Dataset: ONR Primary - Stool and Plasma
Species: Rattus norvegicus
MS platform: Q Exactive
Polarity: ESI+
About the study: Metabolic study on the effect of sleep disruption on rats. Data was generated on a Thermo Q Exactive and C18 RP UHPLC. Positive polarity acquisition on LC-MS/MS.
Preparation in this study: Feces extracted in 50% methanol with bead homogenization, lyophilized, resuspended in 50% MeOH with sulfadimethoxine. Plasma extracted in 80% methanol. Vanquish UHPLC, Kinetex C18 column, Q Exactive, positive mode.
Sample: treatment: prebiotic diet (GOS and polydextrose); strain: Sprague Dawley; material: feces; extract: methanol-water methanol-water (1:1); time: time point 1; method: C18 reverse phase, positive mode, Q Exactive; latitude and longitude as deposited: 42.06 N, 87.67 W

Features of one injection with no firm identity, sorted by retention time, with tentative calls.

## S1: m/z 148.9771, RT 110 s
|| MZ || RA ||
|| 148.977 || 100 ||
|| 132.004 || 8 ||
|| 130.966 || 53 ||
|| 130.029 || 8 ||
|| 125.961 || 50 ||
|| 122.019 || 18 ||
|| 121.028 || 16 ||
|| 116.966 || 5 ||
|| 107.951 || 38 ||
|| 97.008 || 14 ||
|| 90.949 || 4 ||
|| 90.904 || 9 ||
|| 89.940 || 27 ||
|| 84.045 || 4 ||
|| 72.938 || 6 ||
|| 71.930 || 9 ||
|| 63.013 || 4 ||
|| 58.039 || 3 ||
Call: Reads as inorganic or metal-containing ion.

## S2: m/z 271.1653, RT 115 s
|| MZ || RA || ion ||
|| 271.166 || 100 || precursor ||
|| 213.223 || 6 ||  ||
|| 190.068 || 5 ||  ||
|| 172.076 || 6 || C11H10NO+ (C2H13NO3 lost) ||
|| 136.076 || 9 || C8H10NO+ ||
|| 123.832 || 5 ||  ||
|| 83.051 || 5 ||  ||
|| 72.082 || 5 || C4H10N+ ||
|| 70.066 || 7 || C4H8N+ ||
|| 52.012 || 5 ||  ||
Call: Ion formula probably C13H23N2O4+. This scan alone may not settle the call.

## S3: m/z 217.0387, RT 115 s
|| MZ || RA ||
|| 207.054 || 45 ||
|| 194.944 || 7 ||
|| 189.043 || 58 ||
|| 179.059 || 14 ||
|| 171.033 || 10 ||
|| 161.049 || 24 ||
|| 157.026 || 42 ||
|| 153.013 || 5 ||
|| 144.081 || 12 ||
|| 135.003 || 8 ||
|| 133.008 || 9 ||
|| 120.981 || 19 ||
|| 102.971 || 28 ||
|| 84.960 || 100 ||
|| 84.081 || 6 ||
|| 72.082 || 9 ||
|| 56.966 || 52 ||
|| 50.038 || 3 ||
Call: Probably not a sample metabolite as such: calcium adduct ion, CaC7H13O5+.
